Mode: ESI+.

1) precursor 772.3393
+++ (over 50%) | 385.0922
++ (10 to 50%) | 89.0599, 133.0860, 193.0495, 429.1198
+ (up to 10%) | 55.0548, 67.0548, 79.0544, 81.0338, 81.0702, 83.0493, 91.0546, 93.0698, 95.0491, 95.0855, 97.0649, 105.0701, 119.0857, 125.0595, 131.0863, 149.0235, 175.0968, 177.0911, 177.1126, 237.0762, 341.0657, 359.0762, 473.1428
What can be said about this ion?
Ion formula probably C36H54NO17+. (p = 0.59). Retention 4.1 min.
Structure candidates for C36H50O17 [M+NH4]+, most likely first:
- O=C(OCCOCCOCCOCCO)c1ccc(C(=O)OCCOCCOC(=O)c2ccc(C(=O)OCCOCCOCCOCCO)cc2)cc1 (in silico) 0.10
- none of these 0.90

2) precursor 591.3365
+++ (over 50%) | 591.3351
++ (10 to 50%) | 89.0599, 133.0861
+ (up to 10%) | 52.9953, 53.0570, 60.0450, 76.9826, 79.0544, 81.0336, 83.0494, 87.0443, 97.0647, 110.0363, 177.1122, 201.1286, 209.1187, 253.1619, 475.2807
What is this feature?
Fragments with one fitting formula: 133.0861 C6H13O3+, 89.0599 C4H9O2+, 87.0443 C4H7O2+. Possible markers: 133.0861 (polyethylene glycol unit), 89.0599 (polyethylene glycol unit). Retention 4.0 min.

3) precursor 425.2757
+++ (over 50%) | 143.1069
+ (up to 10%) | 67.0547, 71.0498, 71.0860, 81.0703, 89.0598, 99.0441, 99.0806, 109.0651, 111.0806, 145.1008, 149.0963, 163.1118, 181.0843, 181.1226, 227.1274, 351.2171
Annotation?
Main product ions: 143.1069 C8H15O2+, 89.0598 C4H9O2+. [M+H]+ of C20H40O9; best candidate, uncertain: CCCCCC(=O)OCCOCCOCCOCCOCCOCCOCCO. (p = 0.60). Retention 3.9 min.
Structure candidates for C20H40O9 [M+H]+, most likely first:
- CCCCCC(=O)OCCOCCOCCOCCOCCOCCOCCO 0.60
- none of these 0.40

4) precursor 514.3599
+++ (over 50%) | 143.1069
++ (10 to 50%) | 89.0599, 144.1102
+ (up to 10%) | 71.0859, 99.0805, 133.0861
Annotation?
Ion formula probably C24H52NO10+. A better scan would help confirm this. (p = 0.57). Retention 3.9 min.
Structure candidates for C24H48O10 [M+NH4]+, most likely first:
- CC(O)COC(C)COC(C)COC(C)COC(C)COC(C)COC(C)COC(C)C(=O)O (in silico) 0.08
- CC(O)COC(C)COC(C)COC(C)C(=O)OC(C)COC(C)COC(C)COC(C)CO 0.04
- none of these 0.88

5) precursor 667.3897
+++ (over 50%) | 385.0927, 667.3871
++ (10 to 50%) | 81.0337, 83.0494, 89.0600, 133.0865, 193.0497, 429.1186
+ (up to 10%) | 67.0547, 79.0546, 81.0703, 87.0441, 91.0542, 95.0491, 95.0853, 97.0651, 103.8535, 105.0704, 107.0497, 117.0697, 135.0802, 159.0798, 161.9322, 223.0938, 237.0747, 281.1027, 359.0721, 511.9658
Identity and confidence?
Ion formula C30H60NaO14+; adduct and structure open. Likely class: Fatty Acyls. Another ion of the same compound would help confirm this. (p = 0.96). Retention 4.0 min.

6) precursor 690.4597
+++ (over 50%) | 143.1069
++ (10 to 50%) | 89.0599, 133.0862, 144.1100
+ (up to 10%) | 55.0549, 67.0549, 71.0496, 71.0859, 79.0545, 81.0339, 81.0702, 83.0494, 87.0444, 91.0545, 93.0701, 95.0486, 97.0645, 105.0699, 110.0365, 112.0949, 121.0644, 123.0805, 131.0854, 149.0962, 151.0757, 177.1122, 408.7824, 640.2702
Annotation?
Fragments with one fitting formula: 143.1069 C8H15O2+, 133.0862 C6H13O3+, 89.0599 C4H9O2+. Possible markers: 133.0862 (polyethylene glycol unit), 89.0599 (polyethylene glycol unit). Tentative formulas, best first: C39H64NO9+ 0.13. Retention 4.0 min.

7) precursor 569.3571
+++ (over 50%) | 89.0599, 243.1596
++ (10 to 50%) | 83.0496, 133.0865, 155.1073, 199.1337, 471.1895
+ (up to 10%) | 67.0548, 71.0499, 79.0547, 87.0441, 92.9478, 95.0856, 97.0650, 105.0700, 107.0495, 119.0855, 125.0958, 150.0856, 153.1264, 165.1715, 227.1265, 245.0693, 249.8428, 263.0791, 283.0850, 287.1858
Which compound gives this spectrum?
Fragments with one fitting formula: 155.1073 C9H15O2+, 133.0865 C6H13O3+, 89.0599 C4H9O2+. Possible markers: 133.0865 (polyethylene glycol unit), 89.0599 (polyethylene glycol unit). Retention 4.0 min.

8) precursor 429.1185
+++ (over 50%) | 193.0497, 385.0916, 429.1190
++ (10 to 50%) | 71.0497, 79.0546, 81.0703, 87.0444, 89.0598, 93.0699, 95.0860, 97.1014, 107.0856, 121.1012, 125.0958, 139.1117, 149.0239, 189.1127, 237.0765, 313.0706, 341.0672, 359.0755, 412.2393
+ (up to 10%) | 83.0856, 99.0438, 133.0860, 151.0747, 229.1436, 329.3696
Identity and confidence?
Assigned ions: 385.0916 C20H17O8+, 193.0497 C10H9O4+. Ion formula probably C22H21O9+. (p = 0.68). Retention 3.9 min.

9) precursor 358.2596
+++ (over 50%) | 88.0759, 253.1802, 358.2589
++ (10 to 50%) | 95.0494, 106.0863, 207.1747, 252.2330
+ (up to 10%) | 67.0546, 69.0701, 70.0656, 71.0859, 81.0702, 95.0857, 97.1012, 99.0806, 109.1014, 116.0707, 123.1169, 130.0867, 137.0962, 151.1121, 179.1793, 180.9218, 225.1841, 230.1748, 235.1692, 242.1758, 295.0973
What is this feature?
Fragments with one fitting formula: 106.0863 C4H12NO2+, 95.0494 C6H7O+, 88.0759 C4H10NO+. Tentative formulas, best first: C19H36NO5+ 0.71. Retention 4.1 min.

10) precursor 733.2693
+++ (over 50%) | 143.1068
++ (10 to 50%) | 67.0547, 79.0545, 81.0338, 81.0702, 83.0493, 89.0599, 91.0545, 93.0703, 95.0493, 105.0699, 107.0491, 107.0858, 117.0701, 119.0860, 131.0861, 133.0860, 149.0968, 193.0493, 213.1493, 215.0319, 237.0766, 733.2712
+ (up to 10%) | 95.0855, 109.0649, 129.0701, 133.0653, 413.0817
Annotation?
Fragments with one fitting formula: 143.1068 C8H15O2+, 83.0493 C5H7O+, 81.0338 C5H5O+. Tentative formulas, best first: C36H45O16+ 0.77; C29H50O19P+ 0.17. The first would be C36H44O16 as [M+H]+. Retention 4.1 min.

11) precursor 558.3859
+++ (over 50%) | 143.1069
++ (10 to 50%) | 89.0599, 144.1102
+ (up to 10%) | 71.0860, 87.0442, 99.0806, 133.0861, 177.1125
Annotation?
Ion formula probably C26H56NO11+. A better scan would help confirm this. (p = 0.70). Retention 4.0 min.

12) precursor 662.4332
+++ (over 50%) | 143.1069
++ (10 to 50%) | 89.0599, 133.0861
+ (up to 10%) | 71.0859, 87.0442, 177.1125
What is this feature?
Assigned ions: 143.1069 C8H15O2+, 133.0861 C6H13O3+, 89.0599 C4H9O2+. Likely CCCCCC(=O)OCCOCCOCCOCCOCCOCCOCCOCCOCCOCCOCCOCCO (C30H60O14, [M+NH4]+). Likely class: Fatty Acyls. (p = 0.74). Retention 4.0 min.
Structure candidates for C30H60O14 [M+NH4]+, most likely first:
- CCCCCC(=O)OCCOCCOCCOCCOCCOCCOCCOCCOCCOCCOCCOCCO 0.74
- none of these 0.26

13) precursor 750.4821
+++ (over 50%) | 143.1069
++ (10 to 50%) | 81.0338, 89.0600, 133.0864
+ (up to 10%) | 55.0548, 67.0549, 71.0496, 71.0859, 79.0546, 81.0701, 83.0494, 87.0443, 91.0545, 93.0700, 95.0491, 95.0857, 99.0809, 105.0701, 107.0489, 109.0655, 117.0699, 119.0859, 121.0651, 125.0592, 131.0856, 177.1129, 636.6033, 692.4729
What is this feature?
Main product ions: 143.1069 C8H15O2+, 133.0864 C6H13O3+, 89.0600 C4H9O2+, 83.0494 C5H7O+, 81.0338 C5H5O+, 79.0546 C6H7+. Ion C34H72NO16+, likely [M+NH4]+ of C34H68O16; structure open. (p = 0.84). Retention 4.1 min.
Structure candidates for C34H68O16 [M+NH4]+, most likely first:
- CCCCCC(=O)OCCOCCOCCOCCOCCOCCOCCOCCOCCOCCOCCOCCOCCOCCO (in silico) 0.20
- none of these 0.80

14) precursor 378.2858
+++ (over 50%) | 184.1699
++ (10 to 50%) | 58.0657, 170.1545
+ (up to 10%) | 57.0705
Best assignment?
Fragments with one fitting formula: 170.1545 C10H20NO+, 58.0657 C3H8N+. Tentative formulas, best first: C19H40NO6+ 0.48. Retention 3.9 min.

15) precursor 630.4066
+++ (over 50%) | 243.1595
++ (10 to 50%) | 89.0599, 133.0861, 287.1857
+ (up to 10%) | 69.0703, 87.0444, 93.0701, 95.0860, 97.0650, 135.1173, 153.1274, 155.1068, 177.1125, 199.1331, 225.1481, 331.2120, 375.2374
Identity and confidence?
Peaks explained: 331.2120 C17H31O6+, 287.1857 C15H27O5+, 243.1595 C13H23O4+, 199.1331 C11H19O3+, 133.0861 C6H13O3+, 89.0599 C4H9O2+. Ion C29H60NO13+, likely [M+NH4]+ of C29H56O13; structure open. (p = 0.86). Retention 4.0 min.
Structure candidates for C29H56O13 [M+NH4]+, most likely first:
- O=C(O)CCCCCCCCCC(=O)OCCOCCOCCOCCOCCOCCOCCOCCOCCO (in silico) 0.09
- O=C(CCCCCCCCCC(=O)OCCOCCOCCOCCOCCO)OCCOCCOCCOCCO (in silico) 0.03
- none of these 0.88

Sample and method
Species: Homo sapiens
Mass spectrometer: Q Exactive
Extract: methanol-water (4:1)
Method: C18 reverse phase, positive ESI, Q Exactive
Treatment: bacteriophage therapy with antibiotics
Material: saliva swab
Clinical group: Staphylococcus aureus device infection
Time: day 18
Project: Bacteriophage
